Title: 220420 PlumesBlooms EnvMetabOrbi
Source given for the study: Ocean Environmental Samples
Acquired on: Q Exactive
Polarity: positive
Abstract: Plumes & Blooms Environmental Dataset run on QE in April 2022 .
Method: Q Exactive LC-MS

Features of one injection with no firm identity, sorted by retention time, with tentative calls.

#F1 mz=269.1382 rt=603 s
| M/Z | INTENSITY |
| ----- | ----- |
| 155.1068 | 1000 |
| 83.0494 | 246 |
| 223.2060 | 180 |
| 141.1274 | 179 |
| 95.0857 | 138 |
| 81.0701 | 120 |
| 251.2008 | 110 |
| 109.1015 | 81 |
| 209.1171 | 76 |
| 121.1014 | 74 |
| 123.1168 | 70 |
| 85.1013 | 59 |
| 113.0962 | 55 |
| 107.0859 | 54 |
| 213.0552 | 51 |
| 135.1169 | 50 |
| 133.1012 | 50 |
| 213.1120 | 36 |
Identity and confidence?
Ion C14H21O5+, likely [M+H]+ of C14H20O5; structure open.
Fragment ions: 81.0701: C6H9+ | 83.0494: C5H7O+ | 85.1013: C6H13+ | 95.0857: C7H11+ | 107.0859: C8H11+ | 109.1015: C8H13+ | 113.0962: C7H13O+ | 121.1014: C9H13+ | 123.1168: C9H15+ | 133.1012: C10H13+ | 135.1169: C10H15+ | 141.1274: C9H17O+ | 155.1068: C9H15O2+ | 209.1171: C12H17O3+

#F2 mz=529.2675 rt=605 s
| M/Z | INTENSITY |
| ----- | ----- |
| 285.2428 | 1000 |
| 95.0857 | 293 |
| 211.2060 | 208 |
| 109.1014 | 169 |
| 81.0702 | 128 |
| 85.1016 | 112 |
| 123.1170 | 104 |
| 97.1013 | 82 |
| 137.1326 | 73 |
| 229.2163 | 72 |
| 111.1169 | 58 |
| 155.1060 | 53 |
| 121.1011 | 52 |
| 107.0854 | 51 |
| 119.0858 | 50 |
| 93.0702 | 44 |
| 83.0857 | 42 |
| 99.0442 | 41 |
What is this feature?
Likely the lipid SQMG 14:0 (C23H44O11S, [M+H]+).
Fragment ions: 81.0702: C6H9+ | 83.0857: C6H11+ | 85.1016: C6H13+ | 93.0702: C7H9+ | 95.0857: C7H11+ | 97.1013: C7H13+ | 99.0442: C5H7O2+ | 107.0854: C8H11+ | 109.1014: C8H13+ | 111.1169: C8H15+ | 119.0858: C9H11+ | 121.1011: C9H13+ | 123.1170: C9H15+ | 137.1326: C10H17+ | 155.1060: C9H15O2+ | 211.2060: C14H27O+ | 229.2163: C14H29O2+ | 285.2428: C17H33O3+

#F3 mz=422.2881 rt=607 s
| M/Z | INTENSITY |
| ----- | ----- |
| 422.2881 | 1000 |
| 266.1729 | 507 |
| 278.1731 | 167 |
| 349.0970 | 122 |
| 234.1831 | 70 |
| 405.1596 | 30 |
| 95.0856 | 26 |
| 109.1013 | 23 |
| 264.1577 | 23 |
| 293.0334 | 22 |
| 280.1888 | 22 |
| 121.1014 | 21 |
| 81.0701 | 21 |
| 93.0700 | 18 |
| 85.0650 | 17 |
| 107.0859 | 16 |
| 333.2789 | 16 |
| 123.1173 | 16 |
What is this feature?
Best ion formula, uncertain: C22H41NNaO5+.
Fragment ions: 81.0701: C6H9+ | 95.0856: C7H11+ | 109.1013: C8H13+ | 121.1014: C9H13+ | 234.1831: C13H25NNaO+ | 264.1577: C13H23NNaO3+ | 266.1729: C13H25NNaO3+ | 278.1731: C14H25NNaO3+ | 280.1888: C14H27NNaO3+ | 422.2881: C22H41NNaO5+ precursor

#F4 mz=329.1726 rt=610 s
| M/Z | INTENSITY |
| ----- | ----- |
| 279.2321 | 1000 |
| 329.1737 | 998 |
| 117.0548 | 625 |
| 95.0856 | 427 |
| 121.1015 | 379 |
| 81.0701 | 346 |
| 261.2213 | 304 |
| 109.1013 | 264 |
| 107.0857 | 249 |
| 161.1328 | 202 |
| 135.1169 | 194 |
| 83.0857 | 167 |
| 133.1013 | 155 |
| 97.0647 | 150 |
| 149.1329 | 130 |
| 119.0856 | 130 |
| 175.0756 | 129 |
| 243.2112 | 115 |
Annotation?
Best ion formula, uncertain: C18H26NaO4+. This ion alone may not settle the call.
Fragment ions: 81.0701: C6H9+ | 83.0857: C6H11+ | 95.0856: C7H11+ | 97.0647: C6H9O+ | 107.0857: C8H11+ | 109.1013: C8H13+ | 117.0548: C5H9O3+ | 119.0856: C9H11+ | 121.1015: C9H13+ | 133.1013: C10H13+ | 135.1169: C10H15+ | 149.1329: C11H17+ | 161.1328: C12H17+ | 175.0756: C11H11O2+ | 329.1737: C18H26NaO4+ precursor

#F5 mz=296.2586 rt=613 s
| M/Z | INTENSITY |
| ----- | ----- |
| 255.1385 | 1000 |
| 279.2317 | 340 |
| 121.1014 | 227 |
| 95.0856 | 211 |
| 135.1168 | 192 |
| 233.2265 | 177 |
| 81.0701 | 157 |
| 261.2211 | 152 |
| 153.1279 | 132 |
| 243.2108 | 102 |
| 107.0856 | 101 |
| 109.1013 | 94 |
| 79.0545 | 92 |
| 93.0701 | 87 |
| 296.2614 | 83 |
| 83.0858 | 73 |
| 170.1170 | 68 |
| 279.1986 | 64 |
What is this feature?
Composition C18H34NO2+; not identified further.
Fragment ions: 79.0545: C6H7+ | 81.0701: C6H9+ | 83.0858: C6H11+ | 93.0701: C7H9+ | 95.0856: C7H11+ | 107.0856: C8H11+ | 109.1013: C8H13+ | 121.1014: C9H13+ | 135.1168: C10H15+ | 153.1279: C10H17O+ | 170.1170: C9H16NO2+ | 233.2265: C17H29+ | 243.2108: C18H27+ | 261.2211: C18H29O+ | 279.2317: C18H31O2+ | 296.2614: C18H34NO2+ precursor

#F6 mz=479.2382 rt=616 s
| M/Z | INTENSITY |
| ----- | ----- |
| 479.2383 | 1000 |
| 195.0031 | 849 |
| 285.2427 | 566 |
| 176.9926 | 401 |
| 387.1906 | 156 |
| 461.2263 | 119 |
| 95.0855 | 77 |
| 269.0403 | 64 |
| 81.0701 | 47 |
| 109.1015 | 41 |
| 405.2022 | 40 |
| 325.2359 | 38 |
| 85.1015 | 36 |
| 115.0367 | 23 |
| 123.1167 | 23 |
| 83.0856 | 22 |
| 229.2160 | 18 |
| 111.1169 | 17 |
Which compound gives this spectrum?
Likely the lipid LPG 14:0 (C20H41O9P, [M+Na]+).
Fragment ions: 81.0701: C6H9+ | 85.1015: C6H13+ | 95.0855: C7H11+ | 109.1015: C8H13+ | 176.9926: C3H7NaO5P+ | 195.0031: C3H9NaO6P+ | 269.0403: C6H15NaO8P+ | 285.2427: C17H33O3+ | 325.2359: C17H34NaO4+ | 387.1906: C17H33NaO6P+ | 405.2022: C17H35NaO7P+ | 479.2383: C20H41NaO9P+ precursor

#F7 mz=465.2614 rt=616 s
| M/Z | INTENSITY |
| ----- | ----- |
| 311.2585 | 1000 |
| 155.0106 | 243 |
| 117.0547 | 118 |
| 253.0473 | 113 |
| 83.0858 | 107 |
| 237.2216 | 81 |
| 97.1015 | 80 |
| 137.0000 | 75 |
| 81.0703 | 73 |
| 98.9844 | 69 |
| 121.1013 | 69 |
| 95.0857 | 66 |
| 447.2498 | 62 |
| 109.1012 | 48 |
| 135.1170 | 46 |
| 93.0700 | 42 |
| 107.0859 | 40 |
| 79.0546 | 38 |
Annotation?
[M+K]+ of C24H42O6; a weak lead is CC(C)(C)CC(C)(C)c1ccc(OCCOCCOCCOCCOCCO)cc1 or something close to it. This ion alone may not settle the call.
Fragment ions: 81.0703: C6H9+ | 83.0858: C6H11+ | 93.0700: C7H9+ | 95.0857: C7H11+ | 97.1015: C7H13+ | 98.9844: C2H4KO2+ | 109.1012: C8H13+ | 117.0547: C5H9O3+ | 121.1013: C9H13+ | 135.1170: C10H15+ | 137.0000: C5H6KO2+ | 155.0106: C5H8KO3+ | 237.2216: C16H29O+ | 253.0473: C10H14KO5+ | 311.2585: C19H35O3+

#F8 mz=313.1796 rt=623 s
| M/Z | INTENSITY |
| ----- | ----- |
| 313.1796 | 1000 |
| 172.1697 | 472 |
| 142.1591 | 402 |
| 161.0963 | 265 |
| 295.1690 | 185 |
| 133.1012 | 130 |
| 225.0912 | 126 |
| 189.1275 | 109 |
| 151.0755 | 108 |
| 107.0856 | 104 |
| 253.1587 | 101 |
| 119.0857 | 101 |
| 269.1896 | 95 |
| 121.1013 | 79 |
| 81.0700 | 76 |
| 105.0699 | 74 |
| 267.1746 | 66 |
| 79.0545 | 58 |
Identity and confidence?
Composition C20H25O3+; not identified further.
Fragment ions: 79.0545: C6H7+ | 81.0700: C6H9+ | 105.0699: C8H9+ | 107.0856: C8H11+ | 119.0857: C9H11+ | 121.1013: C9H13+ | 133.1012: C10H13+ | 151.0755: C9H11O2+ | 161.0963: C11H13O+ | 189.1275: C13H17O+ | 225.0912: C15H13O2+ | 253.1587: C18H21O+ | 267.1746: C19H23O+ | 269.1896: C19H25O+ | 295.1690: C20H23O2+ | 313.1796: C20H25O3+ precursor

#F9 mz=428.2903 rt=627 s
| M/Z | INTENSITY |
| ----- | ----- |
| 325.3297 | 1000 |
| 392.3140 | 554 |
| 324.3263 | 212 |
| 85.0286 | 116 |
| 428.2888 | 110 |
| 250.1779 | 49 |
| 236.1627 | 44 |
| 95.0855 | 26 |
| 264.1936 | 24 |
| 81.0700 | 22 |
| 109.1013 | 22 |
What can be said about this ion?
Neutral losses: HCl to 392.3140. Small ions: 85.0286 C4H5O2+. No formula scored well. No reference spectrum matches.

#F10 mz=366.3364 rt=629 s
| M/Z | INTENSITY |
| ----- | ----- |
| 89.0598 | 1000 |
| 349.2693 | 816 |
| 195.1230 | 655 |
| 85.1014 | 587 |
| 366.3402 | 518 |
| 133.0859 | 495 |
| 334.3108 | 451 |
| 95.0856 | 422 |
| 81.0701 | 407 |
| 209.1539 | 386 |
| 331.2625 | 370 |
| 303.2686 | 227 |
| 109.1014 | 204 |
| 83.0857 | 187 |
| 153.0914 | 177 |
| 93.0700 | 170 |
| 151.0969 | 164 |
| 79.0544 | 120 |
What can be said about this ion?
Neutral losses: CH4O to 334.3108. Small ions: 153.0914 C9H13O2+, 151.0969 C6H15O4+, 133.0859 C6H13O3+, 109.1014 C8H13+, 95.0856 C7H11+, 93.0700 C7H9+, 89.0598 C4H9O2+, 85.1014 C6H13+, 83.0857 C6H11+, 81.0701 C6H9+, 79.0544 C6H7+. Often a marker: 133.0859 (polyethylene glycol unit), 89.0598 (polyethylene glycol unit); isomers are possible. No formula scored well. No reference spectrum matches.

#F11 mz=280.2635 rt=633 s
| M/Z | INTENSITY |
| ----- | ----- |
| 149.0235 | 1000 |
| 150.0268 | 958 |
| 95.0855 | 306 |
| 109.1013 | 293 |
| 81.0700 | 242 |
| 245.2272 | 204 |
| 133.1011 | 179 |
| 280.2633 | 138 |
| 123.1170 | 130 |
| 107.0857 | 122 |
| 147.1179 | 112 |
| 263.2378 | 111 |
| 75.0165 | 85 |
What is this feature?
Best ion formula, uncertain: C18H34NO+.

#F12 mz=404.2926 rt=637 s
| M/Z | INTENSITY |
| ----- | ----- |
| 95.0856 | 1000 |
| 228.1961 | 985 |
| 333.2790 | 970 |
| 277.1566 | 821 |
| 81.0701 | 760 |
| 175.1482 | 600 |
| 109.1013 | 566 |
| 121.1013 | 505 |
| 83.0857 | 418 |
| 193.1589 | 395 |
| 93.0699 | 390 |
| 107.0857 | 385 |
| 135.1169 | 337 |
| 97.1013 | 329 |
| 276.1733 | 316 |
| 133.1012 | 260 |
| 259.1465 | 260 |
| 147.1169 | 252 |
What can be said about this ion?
Small ions: 147.1169 C11H15+, 135.1169 C10H15+, 133.1012 C10H13+, 121.1013 C9H13+, 109.1013 C8H13+, 107.0857 C8H11+, 97.1013 C7H13+, 95.0856 C7H11+, 93.0699 C7H9+, 83.0857 C6H11+, 81.0701 C6H9+. Formula candidates: C21H43NO4P+ (score 0.37, explains 100%). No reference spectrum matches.

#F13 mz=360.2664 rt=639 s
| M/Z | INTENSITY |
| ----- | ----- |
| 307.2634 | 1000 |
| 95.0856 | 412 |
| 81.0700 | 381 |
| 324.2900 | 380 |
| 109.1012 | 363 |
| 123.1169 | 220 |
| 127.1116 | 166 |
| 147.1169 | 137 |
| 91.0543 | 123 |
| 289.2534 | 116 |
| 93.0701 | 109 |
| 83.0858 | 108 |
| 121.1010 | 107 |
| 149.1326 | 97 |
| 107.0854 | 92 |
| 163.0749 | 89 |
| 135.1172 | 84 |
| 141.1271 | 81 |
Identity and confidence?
Neutral losses: HCl to 324.2900. Small ions: 149.1326 C11H17+, 147.1169 C11H15+, 141.1271 C9H17O+, 135.1172 C10H15+, 127.1116 C8H15O+, 123.1169 C9H15+, 121.1010 C9H13+, 109.1012 C8H13+, 107.0854 C8H11+, 95.0856 C7H11+, 93.0701 C7H9+, 91.0543 C7H7+, 83.0858 C6H11+, 81.0700 C6H9+. No formula scored well. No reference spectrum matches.

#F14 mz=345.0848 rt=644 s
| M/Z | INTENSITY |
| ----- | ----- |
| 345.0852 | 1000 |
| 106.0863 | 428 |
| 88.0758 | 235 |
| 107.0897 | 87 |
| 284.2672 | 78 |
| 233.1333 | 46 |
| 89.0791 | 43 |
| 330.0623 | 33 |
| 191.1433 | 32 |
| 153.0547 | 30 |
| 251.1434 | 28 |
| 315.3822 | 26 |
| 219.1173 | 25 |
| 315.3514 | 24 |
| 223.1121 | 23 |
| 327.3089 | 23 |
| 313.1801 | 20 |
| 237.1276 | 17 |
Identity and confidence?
Small ions: 153.0547 C8H9O3+, 106.0863 C4H12NO2+, 88.0758 C4H10NO+. Formula candidates: C13H18N2O7P+ (score 0.10, explains 39%). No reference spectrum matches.

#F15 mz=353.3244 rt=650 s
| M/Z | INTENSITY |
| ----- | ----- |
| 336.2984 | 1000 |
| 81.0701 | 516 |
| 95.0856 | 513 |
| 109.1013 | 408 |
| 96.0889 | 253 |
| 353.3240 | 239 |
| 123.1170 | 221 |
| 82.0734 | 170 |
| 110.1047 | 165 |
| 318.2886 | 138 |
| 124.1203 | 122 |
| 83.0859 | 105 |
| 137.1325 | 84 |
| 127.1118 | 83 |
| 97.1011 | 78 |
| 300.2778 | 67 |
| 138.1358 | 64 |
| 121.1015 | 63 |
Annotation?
Neutral losses: NH3 to 336.2984, H2O + NH3 to 318.2886. Small ions: 137.1325 C10H17+, 127.1118 C8H15O+, 123.1170 C9H15+, 121.1015 C9H13+, 109.1013 C8H13+, 97.1011 C7H13+, 95.0856 C7H11+, 83.0859 C6H11+, 81.0701 C6H9+. Formula candidates: C18H42N4NaO+ (score 0.09, explains 74%). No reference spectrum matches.
